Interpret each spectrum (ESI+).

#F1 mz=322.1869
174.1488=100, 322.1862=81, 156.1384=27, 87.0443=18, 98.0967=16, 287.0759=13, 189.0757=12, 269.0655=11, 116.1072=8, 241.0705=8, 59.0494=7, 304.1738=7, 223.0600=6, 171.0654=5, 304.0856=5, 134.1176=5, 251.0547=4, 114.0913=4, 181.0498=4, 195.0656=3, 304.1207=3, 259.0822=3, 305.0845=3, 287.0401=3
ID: Best ion formula, uncertain: C14H28NO7+. (p = 0.53). Observed at 2.3 min.
Peak formulas, by exact mass: 59.0494: C3H7O+ | 87.0443: C4H7O2+ | 98.0967: C6H12N+ | 116.1072: C6H14NO+ | 134.1176: C6H16NO2+ | 156.1384: C9H18NO+ | 171.0654: C8H11O4+ | 174.1488: C9H20NO2+ | 189.0757: C8H13O5+ | 322.1862: precursor

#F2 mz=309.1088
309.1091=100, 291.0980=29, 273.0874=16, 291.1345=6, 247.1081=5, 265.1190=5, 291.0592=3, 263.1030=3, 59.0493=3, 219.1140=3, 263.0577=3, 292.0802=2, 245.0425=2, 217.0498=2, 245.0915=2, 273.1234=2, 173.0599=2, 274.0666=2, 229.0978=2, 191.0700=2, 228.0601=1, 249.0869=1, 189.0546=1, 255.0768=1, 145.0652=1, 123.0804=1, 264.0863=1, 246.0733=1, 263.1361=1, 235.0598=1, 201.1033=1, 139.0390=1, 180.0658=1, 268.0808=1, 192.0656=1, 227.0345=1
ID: Likely formula C14H16N2O6 ([M+H]+, ion C14H17N2O6+). (p = 0.86). Observed at 2.3 min.
Peak formulas, by exact mass: 59.0493: C3H7O+ | 123.0804: C8H11O+ | 145.0652: C10H9O+ | 173.0599: C11H9O2+ | 189.0546: C11H9O3+ | 191.0700: C11H11O3+ | 217.0498: C12H9O4+ (loss of C2H8N2O2) | 219.1140: C12H15N2O2+ (loss of C2H2O4) | 229.0978: C13H13N2O2+ (loss of CH4O4) | 245.0915: C13H13N2O3+ (loss of CH2O2 + H2O) | 247.1081: C13H15N2O3+ (loss of CH2O3) | 249.0869: C12H13N2O4+ (loss of C2H4O2) | 255.0768: C14H11N2O3+ (loss of 3 H2O) | 263.1030: C13H15N2O4+ (loss of CH2O2) | 264.0863: C13H14NO5+ (loss of CH3NO) | 265.1190: C13H17N2O4+ (loss of CO2) | 273.0874: C14H13N2O4+ (loss of 2 H2O) | 291.0980: C14H15N2O5+ (loss of H2O) | 309.1091: precursor

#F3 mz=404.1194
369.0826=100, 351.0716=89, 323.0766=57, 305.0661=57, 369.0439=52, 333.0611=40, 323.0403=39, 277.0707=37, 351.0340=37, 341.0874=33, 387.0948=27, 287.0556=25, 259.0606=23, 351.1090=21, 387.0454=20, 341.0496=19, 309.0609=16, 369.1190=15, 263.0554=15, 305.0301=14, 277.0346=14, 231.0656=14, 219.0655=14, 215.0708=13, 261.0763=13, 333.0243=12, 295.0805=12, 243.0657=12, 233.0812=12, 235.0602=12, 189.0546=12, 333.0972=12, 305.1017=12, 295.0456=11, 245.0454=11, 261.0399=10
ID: Likely metal adduct ion. (p = 0.65). Observed at 2.3 min.

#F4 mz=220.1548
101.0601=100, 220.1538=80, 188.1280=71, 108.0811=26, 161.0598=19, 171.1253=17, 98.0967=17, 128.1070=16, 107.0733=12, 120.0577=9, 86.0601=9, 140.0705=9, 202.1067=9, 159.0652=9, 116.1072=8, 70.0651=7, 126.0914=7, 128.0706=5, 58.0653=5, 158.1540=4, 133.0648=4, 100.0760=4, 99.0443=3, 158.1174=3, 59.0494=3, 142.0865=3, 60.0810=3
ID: Likely formula C10H21NO4 ([M+H]+, ion C10H22NO4+). (p = 0.86). Observed at 2.4 min.
Peak formulas, by exact mass: 58.0653: C3H8N+ | 70.0651: C4H8N+ | 86.0601: C4H8NO+ | 98.0967: C6H12N+ | 101.0601: C5H9O2+ | 107.0733: C7H9N+• | 108.0811: C7H10N+ | 116.1072: C6H14NO+ | 126.0914: C7H12NO+ (loss of C3H10O3) | 128.1070: C7H14NO+ (loss of C3H8O3) | 140.0705: C7H10NO2+ (loss of C3H12O2) | 158.1540: C9H20NO+ (loss of CH2O3) | 188.1280: C9H18NO3+ (loss of CH4O) | 220.1538: precursor

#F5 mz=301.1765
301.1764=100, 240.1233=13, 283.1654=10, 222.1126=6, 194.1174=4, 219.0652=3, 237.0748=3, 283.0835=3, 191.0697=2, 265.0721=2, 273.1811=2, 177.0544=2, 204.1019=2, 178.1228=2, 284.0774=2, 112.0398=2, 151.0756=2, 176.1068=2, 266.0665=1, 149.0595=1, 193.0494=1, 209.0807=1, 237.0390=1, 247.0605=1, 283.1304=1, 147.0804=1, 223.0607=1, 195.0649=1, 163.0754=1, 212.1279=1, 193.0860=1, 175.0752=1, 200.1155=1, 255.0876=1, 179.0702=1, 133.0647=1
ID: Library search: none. Tentative formulas, best first: C14H25N2O5+ 0.86. The first would be C14H24N2O5 as [M+H]+. Assuming C14H25N2O5+: fragments: 283.1654 C14H23N2O4+, 273.1811 C13H25N2O4+, 240.1233 C12H18NO4+, 222.1126 C12H16NO3+, 212.1279 C11H18NO3+, 209.0807 C11H13O4+, 204.1019 C12H14NO2+, 194.1174 C11H16NO2+, 193.0860 C11H13O3+, 191.0697 C11H11O3+, 178.1228 C11H16NO+, 176.1068 C11H14NO+, 175.0752 C11H11O2+, 163.0754 C10H11O2+, 151.0756 C9H11O2+, 149.0595 C9H9O2+, 147.0804 C10H11O+, 133.0647 C9H9O+, 112.0398 C5H6NO2+. Mass differences fit H2O to 283.1654, CO to 273.1811. Observed at 2.5 min.

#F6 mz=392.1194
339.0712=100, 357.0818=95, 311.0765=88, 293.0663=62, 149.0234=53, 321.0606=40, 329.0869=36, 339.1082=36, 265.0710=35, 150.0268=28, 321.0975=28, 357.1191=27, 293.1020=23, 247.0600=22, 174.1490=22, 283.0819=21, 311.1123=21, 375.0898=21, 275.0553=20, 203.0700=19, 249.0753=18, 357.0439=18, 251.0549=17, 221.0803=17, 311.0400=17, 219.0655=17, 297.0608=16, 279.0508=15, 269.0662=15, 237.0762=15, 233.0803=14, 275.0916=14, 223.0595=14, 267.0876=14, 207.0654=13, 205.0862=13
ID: Likely formula C15H18O11 ([M+NH4]+, ion C15H22NO11+). (p = 0.90). Observed at 2.6 min.
Peak formulas, by exact mass: 149.0234: C8H5O3+ | 203.0700: C12H11O3+ | 205.0862: C12H13O3+ | 207.0654: C11H11O4+ | 219.0655: C12H11O4+ | 221.0803: C12H13O4+ | 223.0595: C11H11O5+ | 233.0803: C13H13O4+ | 237.0762: C12H13O5+ | 247.0600: C13H11O5+ | 249.0753: C13H13O5+ | 251.0549: C12H11O6+ | 265.0710: C13H13O6+ | 267.0876: C13H15O6+ | 269.0662: C12H13O7+ | 275.0553: C14H11O6+ | 279.0508: C13H11O7+ | 283.0819: C13H15O7+ | 293.0663: C14H13O7+ (loss of CH9NO4) | 297.0608: C13H13O8+ (loss of C2H9NO3) | 311.0400: C13H11O9+ (loss of C2H11NO2) | 311.0765: C14H15O8+ (loss of CH7NO3) | 321.0606: C15H13O8+ (loss of H9NO3) | 329.0869: C14H17O9+ (loss of CH5NO2) | 339.0712: C15H15O9+ (loss of 2 H2O + NH3) | 357.0818: C15H17O10+ (loss of H2O + NH3)

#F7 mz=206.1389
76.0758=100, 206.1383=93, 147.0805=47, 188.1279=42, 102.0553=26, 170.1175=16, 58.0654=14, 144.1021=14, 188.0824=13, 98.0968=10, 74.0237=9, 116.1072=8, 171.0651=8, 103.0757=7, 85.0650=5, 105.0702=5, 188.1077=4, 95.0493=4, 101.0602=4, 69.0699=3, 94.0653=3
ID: [M+H]+ of C9H19NO4; a weak lead is Dexpanthenol, CC(C)(CO)C(O)C(=O)NCCCO or something close to it. (p = 0.62). Observed at 2.6 min.
Peak formulas, by exact mass: 58.0654: C3H8N+ | 74.0237: C2H4NO2+ | 76.0758: C3H10NO+ | 85.0650: C5H9O+ | 98.0968: C6H12N+ | 102.0553: C4H8NO2+ | 103.0757: C5H11O2+ | 105.0702: C8H9+ | 116.1072: C6H14NO+ (loss of C3H6O3) | 144.1021: C7H14NO2+ (loss of C2H6O2) | 170.1175: C9H16NO2+ (loss of 2 H2O) | 188.1279: C9H18NO3+ (loss of H2O) | 206.1383: precursor

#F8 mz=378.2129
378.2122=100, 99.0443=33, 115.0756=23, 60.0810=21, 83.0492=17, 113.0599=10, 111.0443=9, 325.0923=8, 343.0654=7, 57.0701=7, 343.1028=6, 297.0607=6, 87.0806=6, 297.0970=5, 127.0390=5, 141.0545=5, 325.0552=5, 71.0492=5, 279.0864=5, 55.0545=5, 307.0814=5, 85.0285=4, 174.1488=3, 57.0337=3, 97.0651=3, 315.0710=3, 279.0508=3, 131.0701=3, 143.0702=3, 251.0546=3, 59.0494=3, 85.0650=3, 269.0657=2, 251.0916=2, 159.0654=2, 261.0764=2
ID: Best ion formula, uncertain: C17H32NO8+. (p = 0.60). Observed at 2.6 min.
Peak formulas, by exact mass: 55.0545: C4H7+ | 57.0337: C3H5O+ | 57.0701: C4H9+ | 59.0494: C3H7O+ | 60.0810: C3H10N+ | 71.0492: C4H7O+ | 83.0492: C5H7O+ | 85.0285: C4H5O2+ | 85.0650: C5H9O+ | 87.0806: C5H11O+ | 97.0651: C6H9O+ | 99.0443: C5H7O2+ | 111.0443: C6H7O2+ | 113.0599: C6H9O2+ | 115.0756: C6H11O2+ | 127.0390: C6H7O3+ | 131.0701: C6H11O3+ | 141.0545: C7H9O3+ | 143.0702: C7H11O3+ | 159.0654: C7H11O4+ | 174.1488: C9H20NO2+ | 378.2122: precursor

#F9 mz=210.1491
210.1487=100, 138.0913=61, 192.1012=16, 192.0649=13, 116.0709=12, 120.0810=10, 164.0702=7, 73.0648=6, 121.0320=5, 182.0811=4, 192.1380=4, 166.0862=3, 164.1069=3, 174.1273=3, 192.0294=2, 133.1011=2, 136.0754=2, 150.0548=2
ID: [M+H]+ of C12H19NO2; a weak lead is Fepradinol, CC(C)(CO)NCC(O)c1ccccc1 or something close to it. (p = 0.63). Observed at 2.6 min.
Ranked candidates for C12H19NO2 [M+H]+: Fepradinol, CC(C)(CO)NCC(O)c1ccccc1: 13% | other: 87%
Peak formulas, by exact mass: 73.0648: C4H9O+ | 116.0709: C5H10NO2+ (loss of C7H10) | 120.0810: C8H10N+ (loss of C4H10O2) | 138.0913: C8H12NO+ (loss of C4H8O) | 164.1069: C10H14NO+ (loss of C2H6O) | 166.0862: C9H12NO2+ (loss of C3H8) | 174.1273: C12H16N+ (loss of 2 H2O) | 192.1380: C12H18NO+ (loss of H2O) | 210.1487: precursor

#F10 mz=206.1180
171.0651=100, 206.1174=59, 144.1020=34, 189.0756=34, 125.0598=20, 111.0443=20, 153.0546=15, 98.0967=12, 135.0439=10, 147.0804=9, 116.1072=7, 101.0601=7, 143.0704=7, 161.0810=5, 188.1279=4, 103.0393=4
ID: Best ion formula, uncertain: C12H16NO2+. The call may need more than this one scan. Observed at 2.7 min.

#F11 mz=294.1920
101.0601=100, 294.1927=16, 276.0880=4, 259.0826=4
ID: Best ion formula, uncertain: C13H28NO6+. (p = 0.51). Observed at 2.7 min.
Peak formulas, by exact mass: 101.0601: C5H9O2+ | 294.1927: precursor

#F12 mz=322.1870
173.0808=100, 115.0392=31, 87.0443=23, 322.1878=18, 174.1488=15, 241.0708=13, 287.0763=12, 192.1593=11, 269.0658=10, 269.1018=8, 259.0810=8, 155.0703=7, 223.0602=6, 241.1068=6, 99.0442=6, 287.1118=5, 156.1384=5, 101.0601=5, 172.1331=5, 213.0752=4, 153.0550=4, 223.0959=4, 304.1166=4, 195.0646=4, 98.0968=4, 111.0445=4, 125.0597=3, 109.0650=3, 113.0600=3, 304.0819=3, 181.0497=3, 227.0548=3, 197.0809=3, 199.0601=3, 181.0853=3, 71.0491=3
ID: Best ion formula, uncertain: C14H28NO7+. (p = 0.57). Observed at 2.7 min.
Peak formulas, by exact mass: 87.0443: C4H7O2+ | 99.0442: C5H7O2+ | 101.0601: C5H9O2+ | 115.0392: C5H7O3+ | 153.0550: C8H9O3+ | 155.0703: C8H11O3+ | 156.1384: C9H18NO+ | 172.1331: C9H18NO2+ | 173.0808: C8H13O4+ | 174.1488: C9H20NO2+ | 192.1593: C9H22NO3+ | 223.0959: C12H15O4+ (loss of C2H13NO3) | 241.1068: C12H17O5+ (loss of C2H11NO2) | 322.1878: precursor

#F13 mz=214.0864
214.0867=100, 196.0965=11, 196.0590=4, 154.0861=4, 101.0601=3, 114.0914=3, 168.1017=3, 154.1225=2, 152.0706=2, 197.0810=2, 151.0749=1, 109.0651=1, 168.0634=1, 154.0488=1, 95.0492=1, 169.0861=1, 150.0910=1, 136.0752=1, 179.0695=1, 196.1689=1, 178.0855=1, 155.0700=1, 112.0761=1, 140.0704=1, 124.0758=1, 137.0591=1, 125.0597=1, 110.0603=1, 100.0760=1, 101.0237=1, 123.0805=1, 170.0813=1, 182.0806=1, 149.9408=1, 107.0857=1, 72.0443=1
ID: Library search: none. Formula: undetermined. Low-mass fragments fit 95.0492 C6H7O+. Observed at 2.7 min.

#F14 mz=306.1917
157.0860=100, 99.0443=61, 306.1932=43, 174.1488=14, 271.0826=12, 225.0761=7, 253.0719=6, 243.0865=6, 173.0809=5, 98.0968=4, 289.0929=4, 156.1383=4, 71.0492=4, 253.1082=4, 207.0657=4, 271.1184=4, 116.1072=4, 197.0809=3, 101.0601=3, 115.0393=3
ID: Likely formula C14H24O6 ([M+NH4]+, ion C14H28NO6+). (p = 0.82). Observed at 2.8 min.
Peak formulas, by exact mass: 99.0443: C5H7O2+ | 156.1383: C9H18NO+ | 157.0860: C8H13O3+ | 173.0809: C8H13O4+ | 174.1488: C9H20NO2+ | 306.1932: precursor

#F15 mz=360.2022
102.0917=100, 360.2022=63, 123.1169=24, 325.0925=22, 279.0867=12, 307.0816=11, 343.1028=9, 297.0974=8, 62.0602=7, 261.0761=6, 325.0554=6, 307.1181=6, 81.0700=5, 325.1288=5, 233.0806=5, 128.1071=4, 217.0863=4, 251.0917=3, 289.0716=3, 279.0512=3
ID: Likely formula C17H29NO7 ([M+H]+, ion C17H30NO7+). (p = 0.87). Observed at 2.8 min.
Peak formulas, by exact mass: 62.0602: C2H8NO+ | 81.0700: C6H9+ | 102.0917: C5H12NO+ | 123.1169: C9H15+ | 360.2022: precursor

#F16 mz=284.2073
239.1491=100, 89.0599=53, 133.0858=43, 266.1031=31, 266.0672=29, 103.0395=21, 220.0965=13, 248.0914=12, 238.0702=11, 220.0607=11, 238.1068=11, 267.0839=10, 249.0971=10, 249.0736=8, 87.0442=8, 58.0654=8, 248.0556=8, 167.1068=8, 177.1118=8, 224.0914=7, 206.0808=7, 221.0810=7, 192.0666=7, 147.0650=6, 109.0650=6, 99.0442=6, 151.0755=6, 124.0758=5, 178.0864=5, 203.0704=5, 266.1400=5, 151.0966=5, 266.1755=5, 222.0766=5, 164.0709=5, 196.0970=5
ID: Likely formula C12H26O6 ([M+NH4]+, ion C12H30NO6+). Likely class: Organooxygen compounds. (p = 0.87). Observed at 2.8 min.
Ranked candidates for C12H26O6 [M+NH4]+: 3,6,9,12,15-Pentaoxaheptadecan-1-ol, CCOCCOCCOCCOCCOCCO: 41% | other: 59%
Peak formulas, by exact mass: 87.0442: C4H7O2+ | 89.0599: C4H9O2+ | 99.0442: C5H7O2+ | 103.0395: C4H7O3+ | 109.0650: C7H9O+ | 133.0858: C6H13O3+ | 147.0650: C6H11O4+ | 151.0755: C9H11O2+ | 151.0966: C6H15O4+ | 167.1068: C10H15O2+ | 239.1491: C10H23O6+ (loss of C2H7N)

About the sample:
Source given for the study: Cyanobacteria
Mass spectrometer: Q Exactive
Study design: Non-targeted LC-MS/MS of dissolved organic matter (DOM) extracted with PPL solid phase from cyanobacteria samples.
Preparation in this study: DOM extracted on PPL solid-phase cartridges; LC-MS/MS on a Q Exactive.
Material: dissolved organic matter PPL extract
Extract: PPL solid phase extraction
Study: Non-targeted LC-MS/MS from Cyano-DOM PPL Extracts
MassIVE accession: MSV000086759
